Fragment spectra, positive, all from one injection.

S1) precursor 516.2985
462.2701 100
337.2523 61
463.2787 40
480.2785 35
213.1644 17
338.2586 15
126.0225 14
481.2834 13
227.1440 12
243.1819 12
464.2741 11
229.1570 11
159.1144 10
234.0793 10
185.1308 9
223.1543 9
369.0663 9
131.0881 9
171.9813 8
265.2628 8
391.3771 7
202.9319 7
C26H46NO7S+; most likely C26H45NO7S as [M+H]+. No structure assigned. Likely class: Steroids and steroid derivatives. (p = 0.81). tR 349 s.
Annotated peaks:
480.2785: C26H42NO5S+ (2 H2O lost)
463.2787: C26H41NO4S+•
462.2701: C26H40NO4S+ (3 H2O lost)
227.1440: C16H19O+
223.1543: C10H23O5+
213.1644: C16H21+
126.0225: C2H8NO3S+
Ranked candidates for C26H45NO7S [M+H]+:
CC(CCC(=O)NCCS(=O)(=O)O)C1CCC2C3(O)CCC4CC(O)CCC4(C)C3CC(O)C12C 6%
taurohyocholic acid, CC(CCC(=O)NCCS(=O)(=O)O)C1CCC2C3C(O)C(O)C4CC(O)CCC4(C)C3CCC12C 4%
none of these 90%

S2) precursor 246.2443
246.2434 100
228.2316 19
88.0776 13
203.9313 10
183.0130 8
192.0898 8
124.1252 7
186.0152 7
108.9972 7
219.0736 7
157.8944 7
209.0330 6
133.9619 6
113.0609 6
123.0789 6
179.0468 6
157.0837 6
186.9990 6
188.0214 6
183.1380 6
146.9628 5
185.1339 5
Best ion formula, uncertain: C14H32NO2+. A better scan would help confirm this. tR 350 s.

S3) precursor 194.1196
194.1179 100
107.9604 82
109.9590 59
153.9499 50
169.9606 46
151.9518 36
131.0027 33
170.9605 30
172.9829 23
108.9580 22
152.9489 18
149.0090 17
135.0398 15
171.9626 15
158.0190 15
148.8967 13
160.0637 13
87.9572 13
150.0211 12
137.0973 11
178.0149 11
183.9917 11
Reads as inorganic or metal-containing ion. A better scan would help confirm this. (p = 0.78). tR 354 s.

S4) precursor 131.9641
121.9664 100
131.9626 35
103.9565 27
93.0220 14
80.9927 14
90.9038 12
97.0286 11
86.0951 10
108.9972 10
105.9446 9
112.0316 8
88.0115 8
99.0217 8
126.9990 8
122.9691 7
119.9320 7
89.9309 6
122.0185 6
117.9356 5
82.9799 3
Reads as inorganic or metal-containing ion. A better scan would help confirm this. (p = 0.78). tR 356 s.

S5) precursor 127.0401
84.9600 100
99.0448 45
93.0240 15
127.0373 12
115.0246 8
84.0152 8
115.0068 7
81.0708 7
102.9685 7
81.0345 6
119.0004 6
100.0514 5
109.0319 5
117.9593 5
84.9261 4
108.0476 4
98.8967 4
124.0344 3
Losses from the precursor: CO to 99.0448. No formula scored well. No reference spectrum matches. tR 356 s.

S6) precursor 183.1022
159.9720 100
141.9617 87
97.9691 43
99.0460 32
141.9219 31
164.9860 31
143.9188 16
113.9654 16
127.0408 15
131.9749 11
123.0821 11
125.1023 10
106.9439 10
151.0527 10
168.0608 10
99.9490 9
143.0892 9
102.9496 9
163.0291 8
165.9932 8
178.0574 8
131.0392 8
Ion formula C10H15O3+; adduct and structure open. A better scan would help confirm this. Much of the strong signal is not assigned to this ion. tR 356 s.

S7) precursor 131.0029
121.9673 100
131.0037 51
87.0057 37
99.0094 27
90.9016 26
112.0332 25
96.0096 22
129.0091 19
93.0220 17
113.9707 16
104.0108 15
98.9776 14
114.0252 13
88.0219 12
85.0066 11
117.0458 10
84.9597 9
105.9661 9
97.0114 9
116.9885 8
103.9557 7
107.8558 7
Reads as inorganic or metal-containing ion. A better scan would help confirm this. (p = 0.78). tR 370 s.

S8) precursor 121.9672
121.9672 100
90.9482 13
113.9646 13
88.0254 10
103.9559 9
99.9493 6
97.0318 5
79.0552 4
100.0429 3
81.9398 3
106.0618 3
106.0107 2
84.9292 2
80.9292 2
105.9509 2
Reads as inorganic or metal-containing ion. (p = 0.80). tR 371 s.

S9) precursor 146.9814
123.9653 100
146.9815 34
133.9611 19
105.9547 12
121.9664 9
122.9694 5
Reads as inorganic or metal-containing ion. (p = 0.80). tR 375 s.

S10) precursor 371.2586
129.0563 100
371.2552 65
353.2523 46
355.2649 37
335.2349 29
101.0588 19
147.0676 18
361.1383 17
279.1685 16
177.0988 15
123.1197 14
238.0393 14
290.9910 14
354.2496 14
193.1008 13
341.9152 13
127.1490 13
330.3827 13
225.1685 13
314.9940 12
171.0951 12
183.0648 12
No formula scored well. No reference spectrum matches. tR 378 s.

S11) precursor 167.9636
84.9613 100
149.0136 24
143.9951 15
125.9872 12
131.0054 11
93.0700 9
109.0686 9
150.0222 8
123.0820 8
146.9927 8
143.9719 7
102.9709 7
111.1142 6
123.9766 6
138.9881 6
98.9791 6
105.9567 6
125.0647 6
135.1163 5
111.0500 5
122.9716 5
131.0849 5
Reads as inorganic or metal-containing ion. A better scan would help confirm this. (p = 0.78). tR 380 s.

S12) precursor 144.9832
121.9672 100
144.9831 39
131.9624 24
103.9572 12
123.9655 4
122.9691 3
Reads as chromium adduct ion (CrC2H7NO3+). A better scan would help confirm this. (p = 0.81). tR 381 s.

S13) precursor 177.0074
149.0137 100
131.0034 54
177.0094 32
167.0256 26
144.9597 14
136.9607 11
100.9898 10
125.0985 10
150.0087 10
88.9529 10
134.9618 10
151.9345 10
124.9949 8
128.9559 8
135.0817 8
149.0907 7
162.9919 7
Reads as metal adduct ion. (p = 0.97). tR 381 s.

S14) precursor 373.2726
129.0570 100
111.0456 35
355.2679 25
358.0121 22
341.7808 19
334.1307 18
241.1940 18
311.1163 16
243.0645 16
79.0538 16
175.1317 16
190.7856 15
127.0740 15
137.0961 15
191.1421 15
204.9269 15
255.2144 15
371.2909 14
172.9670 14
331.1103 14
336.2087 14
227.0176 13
Ion formula C24H37O3+; adduct and structure open. A better scan would help confirm this. Much of the strong signal is not assigned to this ion. tR 384 s.

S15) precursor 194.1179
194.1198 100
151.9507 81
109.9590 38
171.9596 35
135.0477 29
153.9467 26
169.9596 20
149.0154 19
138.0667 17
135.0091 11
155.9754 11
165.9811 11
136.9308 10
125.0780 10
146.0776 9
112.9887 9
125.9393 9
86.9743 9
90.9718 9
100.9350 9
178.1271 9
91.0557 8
Best ion formula, uncertain: C11H16NO2+. Much of the strong signal is not assigned to this ion. tR 387 s.

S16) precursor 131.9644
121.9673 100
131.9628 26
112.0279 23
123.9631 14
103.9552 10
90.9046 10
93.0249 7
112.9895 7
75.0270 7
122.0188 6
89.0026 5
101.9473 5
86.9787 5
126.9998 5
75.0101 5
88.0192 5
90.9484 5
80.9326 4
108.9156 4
Reads as inorganic or metal-containing ion. (p = 0.80). tR 393 s.

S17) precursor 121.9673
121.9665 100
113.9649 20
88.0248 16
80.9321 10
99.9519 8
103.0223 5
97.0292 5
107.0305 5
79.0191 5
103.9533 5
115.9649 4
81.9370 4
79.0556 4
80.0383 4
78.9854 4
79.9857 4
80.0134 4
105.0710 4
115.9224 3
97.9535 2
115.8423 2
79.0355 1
Reads as inorganic or metal-containing ion. A better scan would help confirm this. (p = 0.78). tR 407 s.

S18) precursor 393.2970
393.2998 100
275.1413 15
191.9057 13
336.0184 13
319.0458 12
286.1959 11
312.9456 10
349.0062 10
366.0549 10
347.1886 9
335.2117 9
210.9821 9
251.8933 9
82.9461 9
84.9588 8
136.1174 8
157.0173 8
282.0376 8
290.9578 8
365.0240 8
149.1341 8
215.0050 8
Best ion formula, uncertain: C22H42NaO4+. Another ion of the same compound would help confirm this. tR 407 s.

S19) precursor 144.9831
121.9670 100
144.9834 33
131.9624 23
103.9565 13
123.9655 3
Reads as chromium adduct ion (CrC2H7NO3+). A better scan would help confirm this. (p = 0.83). tR 413 s.

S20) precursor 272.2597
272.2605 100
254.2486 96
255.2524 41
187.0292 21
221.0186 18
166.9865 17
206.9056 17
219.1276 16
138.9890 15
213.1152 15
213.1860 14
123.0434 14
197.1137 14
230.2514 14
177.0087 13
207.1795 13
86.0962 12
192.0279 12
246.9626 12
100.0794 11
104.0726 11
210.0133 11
Best ion formula, uncertain: C16H34NO2+. Much of the strong signal is not assigned to this ion. tR 413 s.

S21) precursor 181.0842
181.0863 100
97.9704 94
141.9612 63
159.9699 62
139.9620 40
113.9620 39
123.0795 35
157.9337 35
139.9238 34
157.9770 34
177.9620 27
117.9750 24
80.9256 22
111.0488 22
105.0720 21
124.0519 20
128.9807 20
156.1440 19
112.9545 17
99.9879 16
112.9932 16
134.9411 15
Reads as inorganic or metal-containing ion. A better scan would help confirm this. (p = 0.76). tR 418 s.

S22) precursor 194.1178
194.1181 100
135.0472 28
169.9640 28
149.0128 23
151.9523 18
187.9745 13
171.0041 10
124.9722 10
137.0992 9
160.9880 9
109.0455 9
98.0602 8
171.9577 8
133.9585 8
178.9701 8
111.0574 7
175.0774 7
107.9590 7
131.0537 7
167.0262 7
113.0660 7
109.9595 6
Best ion formula, uncertain: C11H16NO2+. tR 424 s.

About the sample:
Source: Mus musculus
Instrument: maXis 4G
Dose: 10x dilution
Setting: specific-pathogen-free
Material: portal vein blood plasma
Extract: methanol
Dataset: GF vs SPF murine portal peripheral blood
